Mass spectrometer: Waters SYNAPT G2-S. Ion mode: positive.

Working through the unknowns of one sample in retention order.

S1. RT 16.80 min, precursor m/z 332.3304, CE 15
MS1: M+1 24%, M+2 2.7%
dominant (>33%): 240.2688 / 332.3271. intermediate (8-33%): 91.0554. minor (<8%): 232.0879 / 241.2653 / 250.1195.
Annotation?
[M]+ of C23H42N; a weak lead is Benzyl-dimethyl-tetradecylammonium, CCCCCCCCCCCCCC[N+](C)(C)Cc1ccccc1 or something close to it. Class: Benzene and substituted derivatives. This scan alone may not settle the call. (p = 0.58).
Peaks:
- 332.3271 precursor
- 240.2688 C16H34N+
- 91.0554 C7H7+
Candidates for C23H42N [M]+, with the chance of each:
- 58% Benzyl-dimethyl-tetradecylammonium, CCCCCCCCCCCCCC[N+](C)(C)Cc1ccccc1
- 5% benzyl-ethyl-methyl-tridecylazanium, CCCCCCCCCCCCC[N+](C)(CC)Cc1ccccc1
- 37% something else

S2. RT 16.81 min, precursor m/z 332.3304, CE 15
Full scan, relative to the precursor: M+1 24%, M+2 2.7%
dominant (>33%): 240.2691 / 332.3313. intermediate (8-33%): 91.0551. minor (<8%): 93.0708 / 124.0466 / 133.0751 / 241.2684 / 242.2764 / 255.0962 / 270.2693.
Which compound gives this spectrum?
[M]+ of C23H42N; a weak lead is Benzyl-dimethyl-tetradecylammonium, CCCCCCCCCCCCCC[N+](C)(C)Cc1ccccc1 or something close to it. Class: Benzene and substituted derivatives. (p = 0.62).
Peaks:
- 332.3313 precursor
- 240.2691 C16H34N+
- 93.0708 C7H9+
- 91.0551 C7H7+
Candidates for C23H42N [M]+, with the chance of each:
- 62% Benzyl-dimethyl-tetradecylammonium, CCCCCCCCCCCCCC[N+](C)(C)Cc1ccccc1
- 6% benzyl-ethyl-methyl-tridecylazanium, CCCCCCCCCCCCC[N+](C)(CC)Cc1ccccc1
- 32% something else

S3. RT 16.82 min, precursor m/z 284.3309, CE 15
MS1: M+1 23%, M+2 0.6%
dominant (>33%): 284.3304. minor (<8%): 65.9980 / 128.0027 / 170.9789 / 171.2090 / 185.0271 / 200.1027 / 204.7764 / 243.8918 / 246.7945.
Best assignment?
Fragments with one fitting formula: 171.2090 C12H27+.

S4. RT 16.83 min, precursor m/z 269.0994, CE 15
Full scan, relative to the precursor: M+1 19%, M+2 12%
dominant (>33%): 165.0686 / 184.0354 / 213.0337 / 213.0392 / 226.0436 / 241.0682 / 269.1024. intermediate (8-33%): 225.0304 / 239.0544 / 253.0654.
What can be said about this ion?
[M+H]+ of C17H16OS; best candidate, uncertain: 2,4-Diethyl-thioxanthen-9-one, CCc1cc(CC)c2sc3ccccc3c(=O)c2c1. Class: Benzothiophenes. (p = 0.63).
Peaks:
- 253.0654 C16H13OS+
- 241.0682 C15H13OS+
- 213.0337 C13H9OS+
- 165.0686 C13H9+
Candidates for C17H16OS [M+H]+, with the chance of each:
- 63% 2,4-Diethyl-thioxanthen-9-one, CCc1cc(CC)c2sc3ccccc3c(=O)c2c1
- 3% 1,2-diethylthioxanthen-9-one, CCc1ccc2sc3ccccc3c(=O)c2c1CC
- 34% something else

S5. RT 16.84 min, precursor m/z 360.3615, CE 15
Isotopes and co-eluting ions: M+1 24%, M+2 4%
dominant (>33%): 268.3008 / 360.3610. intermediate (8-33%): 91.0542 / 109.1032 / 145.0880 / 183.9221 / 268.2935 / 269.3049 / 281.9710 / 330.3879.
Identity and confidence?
[M]+ of C25H46N; a weak lead is Cetalkonium, CCCCCCCCCCCCCCCC[N+](C)(C)Cc1ccccc1 or something close to it.

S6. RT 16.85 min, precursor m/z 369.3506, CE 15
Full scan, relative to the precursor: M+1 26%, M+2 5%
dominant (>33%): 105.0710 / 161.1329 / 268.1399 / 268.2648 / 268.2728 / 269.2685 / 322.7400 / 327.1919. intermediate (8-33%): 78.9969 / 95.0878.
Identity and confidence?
Ion formula probably C27H45+. This spectrum alone may not be enough to confirm it. Much of the strong signal is not assigned to this ion.

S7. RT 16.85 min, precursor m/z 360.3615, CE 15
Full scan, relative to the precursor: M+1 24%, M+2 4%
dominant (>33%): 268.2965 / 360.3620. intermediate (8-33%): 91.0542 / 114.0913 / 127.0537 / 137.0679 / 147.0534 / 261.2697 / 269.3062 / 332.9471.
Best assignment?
[M]+ of C25H46N; a weak lead is Cetalkonium, CCCCCCCCCCCCCCCC[N+](C)(C)Cc1ccccc1 or something close to it.

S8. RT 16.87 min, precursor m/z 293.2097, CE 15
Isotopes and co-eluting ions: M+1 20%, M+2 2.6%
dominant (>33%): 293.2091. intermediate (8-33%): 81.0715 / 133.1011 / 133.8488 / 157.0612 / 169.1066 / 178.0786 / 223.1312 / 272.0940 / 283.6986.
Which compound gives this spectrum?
Ion formula probably C18H29O3+. This spectrum alone may not be enough to confirm it.

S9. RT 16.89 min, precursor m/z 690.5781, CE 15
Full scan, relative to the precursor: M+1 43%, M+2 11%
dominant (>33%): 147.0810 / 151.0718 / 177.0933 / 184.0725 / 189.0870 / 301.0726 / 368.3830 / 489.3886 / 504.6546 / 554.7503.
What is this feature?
Not annotated.

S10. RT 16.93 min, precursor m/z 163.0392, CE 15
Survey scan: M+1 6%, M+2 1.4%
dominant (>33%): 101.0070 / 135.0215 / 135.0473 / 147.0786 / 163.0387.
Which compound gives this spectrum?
Ion formula probably C9H7O3+. This scan alone may not settle the call. Much of the strong signal is not assigned to this ion.

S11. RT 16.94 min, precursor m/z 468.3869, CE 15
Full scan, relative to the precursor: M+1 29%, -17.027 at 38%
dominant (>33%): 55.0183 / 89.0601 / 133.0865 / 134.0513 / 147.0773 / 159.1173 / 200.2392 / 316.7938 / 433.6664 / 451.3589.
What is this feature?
Ion formula probably C24H54NO7+. This spectrum alone may not be enough to confirm it.

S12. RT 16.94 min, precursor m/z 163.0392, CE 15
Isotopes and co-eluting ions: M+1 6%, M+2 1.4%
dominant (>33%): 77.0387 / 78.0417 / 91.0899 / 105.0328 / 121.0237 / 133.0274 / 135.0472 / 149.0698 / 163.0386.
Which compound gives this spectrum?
Ion formula probably C9H7O3+.

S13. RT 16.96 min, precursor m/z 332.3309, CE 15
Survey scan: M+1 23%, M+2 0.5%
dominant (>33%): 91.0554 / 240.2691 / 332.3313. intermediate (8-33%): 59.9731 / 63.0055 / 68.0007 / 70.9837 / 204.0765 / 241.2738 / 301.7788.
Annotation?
[M]+ of C23H42N; a weak lead is Benzyl-dimethyl-tetradecylammonium, CCCCCCCCCCCCCC[N+](C)(C)Cc1ccccc1 or something close to it. Class: Benzene and substituted derivatives. (p = 0.62).
Peaks:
- 332.3313 precursor
- 240.2691 C16H34N+
- 91.0554 C7H7+
Candidates, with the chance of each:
- 62% Benzyl-dimethyl-tetradecylammonium, CCCCCCCCCCCCCC[N+](C)(C)Cc1ccccc1 as [M]+
- 6% N-benzylhexadecan-1-amine, CCCCCCCCCCCCCCCCNCc1ccccc1 as [M+H]+
- 5% Piptamine(antibiotic), CCCCCCCCCCCCCCCN(C)Cc1ccccc1 as [M+H]+
- 27% something else

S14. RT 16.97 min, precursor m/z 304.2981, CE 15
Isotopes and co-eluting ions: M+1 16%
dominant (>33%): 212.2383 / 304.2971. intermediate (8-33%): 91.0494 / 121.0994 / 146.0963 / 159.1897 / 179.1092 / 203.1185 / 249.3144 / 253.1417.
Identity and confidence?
[M]+ of C21H38N; a weak lead is Benzododecinium, CCCCCCCCCCCC[N+](C)(C)Cc1ccccc1 or something close to it. Much of the strong signal is not assigned to this ion.

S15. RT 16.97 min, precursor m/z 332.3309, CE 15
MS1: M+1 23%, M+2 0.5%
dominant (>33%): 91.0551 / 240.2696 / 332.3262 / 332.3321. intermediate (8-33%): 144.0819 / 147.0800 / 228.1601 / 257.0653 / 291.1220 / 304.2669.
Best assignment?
[M]+ of C23H42N; a weak lead is Benzyl-dimethyl-tetradecylammonium, CCCCCCCCCCCCCC[N+](C)(C)Cc1ccccc1 or something close to it. Class: Benzene and substituted derivatives. (p = 0.60).
Peaks:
- 332.3321 precursor
- 332.3262 precursor
- 240.2696 C16H34N+
- 91.0551 C7H7+
Candidates, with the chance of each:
- 60% Benzyl-dimethyl-tetradecylammonium, CCCCCCCCCCCCCC[N+](C)(C)Cc1ccccc1 as [M]+
- 9% N-benzylhexadecan-1-amine, CCCCCCCCCCCCCCCCNCc1ccccc1 as [M+H]+
- 5% Piptamine(antibiotic), CCCCCCCCCCCCCCCN(C)Cc1ccccc1 as [M+H]+
- 26% something else

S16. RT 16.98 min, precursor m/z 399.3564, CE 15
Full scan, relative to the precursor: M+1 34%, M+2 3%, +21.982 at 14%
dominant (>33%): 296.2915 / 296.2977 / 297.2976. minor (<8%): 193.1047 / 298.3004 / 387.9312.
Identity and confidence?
Ion formula probably C23H47N2O3+. This scan alone may not settle the call.

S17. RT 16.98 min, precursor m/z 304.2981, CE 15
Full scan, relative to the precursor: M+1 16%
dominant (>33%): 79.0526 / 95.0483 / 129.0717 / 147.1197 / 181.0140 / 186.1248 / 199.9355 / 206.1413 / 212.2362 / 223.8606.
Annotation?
[M]+ of C21H38N; a weak lead is Benzododecinium, CCCCCCCCCCCC[N+](C)(C)Cc1ccccc1 or something close to it. Much of the strong signal is not assigned to this ion.

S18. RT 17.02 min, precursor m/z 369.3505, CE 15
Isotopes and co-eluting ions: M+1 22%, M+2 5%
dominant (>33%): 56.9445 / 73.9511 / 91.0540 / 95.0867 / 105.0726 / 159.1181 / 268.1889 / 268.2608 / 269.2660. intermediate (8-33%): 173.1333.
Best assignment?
Fragments with one fitting formula: 95.0867 C7H11+.

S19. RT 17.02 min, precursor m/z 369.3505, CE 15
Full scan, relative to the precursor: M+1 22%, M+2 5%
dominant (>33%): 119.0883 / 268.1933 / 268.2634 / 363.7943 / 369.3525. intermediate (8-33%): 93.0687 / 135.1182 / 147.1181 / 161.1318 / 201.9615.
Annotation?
Ion formula probably C27H45+. This spectrum alone may not be enough to confirm it. Much of the strong signal is not assigned to this ion.

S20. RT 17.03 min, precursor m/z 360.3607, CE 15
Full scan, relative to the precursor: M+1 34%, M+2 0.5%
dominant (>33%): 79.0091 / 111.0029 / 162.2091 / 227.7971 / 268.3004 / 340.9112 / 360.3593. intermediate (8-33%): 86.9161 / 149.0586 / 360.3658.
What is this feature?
Composition C25H46N+; not identified further. This scan alone may not settle the call. Much of the strong signal is not assigned to this ion.

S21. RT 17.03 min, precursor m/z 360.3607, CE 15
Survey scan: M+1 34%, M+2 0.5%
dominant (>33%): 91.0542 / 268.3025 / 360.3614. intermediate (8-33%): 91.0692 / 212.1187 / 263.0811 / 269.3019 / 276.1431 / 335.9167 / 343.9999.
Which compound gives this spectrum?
Ion formula probably C25H46N+.

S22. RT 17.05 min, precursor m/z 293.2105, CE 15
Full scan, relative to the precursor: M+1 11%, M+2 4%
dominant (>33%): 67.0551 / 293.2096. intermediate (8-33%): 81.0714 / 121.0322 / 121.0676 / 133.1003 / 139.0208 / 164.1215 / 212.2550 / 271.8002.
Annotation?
Ion formula probably C18H29O3+. This spectrum alone may not be enough to confirm it.

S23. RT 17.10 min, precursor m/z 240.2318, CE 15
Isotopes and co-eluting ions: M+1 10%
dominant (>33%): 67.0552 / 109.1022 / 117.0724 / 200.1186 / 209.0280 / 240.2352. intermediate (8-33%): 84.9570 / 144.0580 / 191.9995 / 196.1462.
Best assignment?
Fragments with one fitting formula: 109.1022 C8H13+, 67.0552 C5H7+.

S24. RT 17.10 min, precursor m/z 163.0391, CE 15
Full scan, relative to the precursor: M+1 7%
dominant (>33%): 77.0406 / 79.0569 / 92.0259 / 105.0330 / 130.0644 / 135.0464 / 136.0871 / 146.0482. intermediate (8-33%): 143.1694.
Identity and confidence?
Ion C9H7O3+, likely [M+H]+ of C9H6O3; structure open. Much of the strong signal is not assigned to this ion.

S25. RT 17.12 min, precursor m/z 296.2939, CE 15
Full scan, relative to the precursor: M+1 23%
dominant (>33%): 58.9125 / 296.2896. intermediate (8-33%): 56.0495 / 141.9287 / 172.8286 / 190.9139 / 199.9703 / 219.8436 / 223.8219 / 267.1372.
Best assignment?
Fragments with one fitting formula: 56.0495 C3H6N+.

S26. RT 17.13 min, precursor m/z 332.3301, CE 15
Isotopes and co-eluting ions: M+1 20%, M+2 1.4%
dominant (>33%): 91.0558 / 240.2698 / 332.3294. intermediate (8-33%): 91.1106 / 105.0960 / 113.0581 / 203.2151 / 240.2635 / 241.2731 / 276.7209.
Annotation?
[M]+ of C23H42N; a weak lead is Benzyl-dimethyl-tetradecylammonium, CCCCCCCCCCCCCC[N+](C)(C)Cc1ccccc1 or something close to it.

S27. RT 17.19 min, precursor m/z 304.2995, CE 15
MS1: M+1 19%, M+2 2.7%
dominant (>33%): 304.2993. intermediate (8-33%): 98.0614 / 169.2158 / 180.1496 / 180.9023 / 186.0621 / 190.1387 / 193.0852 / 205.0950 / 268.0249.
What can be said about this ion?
Ion formula probably C21H38N+. This scan alone may not settle the call.

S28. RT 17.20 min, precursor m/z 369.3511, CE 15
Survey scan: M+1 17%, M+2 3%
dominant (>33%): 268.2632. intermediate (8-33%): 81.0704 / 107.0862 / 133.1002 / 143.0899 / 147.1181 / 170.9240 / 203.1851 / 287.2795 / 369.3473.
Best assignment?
Fragments with one fitting formula: 107.0862 C8H11+, 81.0704 C6H9+. Tentative formulas, best first: C22H45N2O2+ (71% of fragment height).

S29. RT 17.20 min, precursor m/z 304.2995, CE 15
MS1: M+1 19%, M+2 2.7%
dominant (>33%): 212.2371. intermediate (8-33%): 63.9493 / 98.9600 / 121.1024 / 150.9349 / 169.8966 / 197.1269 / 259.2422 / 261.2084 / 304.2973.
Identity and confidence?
[M]+ of C21H38N; a weak lead is Benzododecinium, CCCCCCCCCCCC[N+](C)(C)Cc1ccccc1 or something close to it. Much of the strong signal is not assigned to this ion.

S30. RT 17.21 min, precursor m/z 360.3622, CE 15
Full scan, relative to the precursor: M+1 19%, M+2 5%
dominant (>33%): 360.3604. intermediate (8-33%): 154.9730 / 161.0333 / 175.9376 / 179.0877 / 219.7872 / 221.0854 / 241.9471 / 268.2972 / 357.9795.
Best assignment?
Composition C25H46N+; not identified further. This scan alone may not settle the call. Much of the strong signal is not assigned to this ion.

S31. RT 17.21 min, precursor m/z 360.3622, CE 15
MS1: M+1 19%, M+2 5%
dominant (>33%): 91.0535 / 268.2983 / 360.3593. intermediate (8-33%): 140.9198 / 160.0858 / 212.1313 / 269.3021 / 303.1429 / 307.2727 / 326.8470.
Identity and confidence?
[M]+ of C25H46N; a weak lead is Cetalkonium, CCCCCCCCCCCCCCCC[N+](C)(C)Cc1ccccc1 or something close to it.

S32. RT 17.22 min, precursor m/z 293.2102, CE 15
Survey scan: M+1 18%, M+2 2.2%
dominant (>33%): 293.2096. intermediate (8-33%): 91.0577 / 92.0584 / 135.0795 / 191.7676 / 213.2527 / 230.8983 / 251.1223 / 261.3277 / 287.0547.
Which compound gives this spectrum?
Precursor loses SO3 to 213.2527.

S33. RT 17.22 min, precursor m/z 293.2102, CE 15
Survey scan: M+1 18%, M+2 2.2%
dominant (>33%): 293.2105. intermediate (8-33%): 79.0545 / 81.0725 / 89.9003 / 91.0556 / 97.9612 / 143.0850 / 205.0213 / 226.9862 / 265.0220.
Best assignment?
Fragments with one fitting formula: 79.0545 C6H7+.

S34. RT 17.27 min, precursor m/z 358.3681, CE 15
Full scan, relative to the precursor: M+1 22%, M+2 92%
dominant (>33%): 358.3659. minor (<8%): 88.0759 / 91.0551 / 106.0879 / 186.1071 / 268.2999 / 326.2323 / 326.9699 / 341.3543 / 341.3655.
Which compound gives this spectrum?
Fragments with one fitting formula: 88.0759 C4H10NO+.
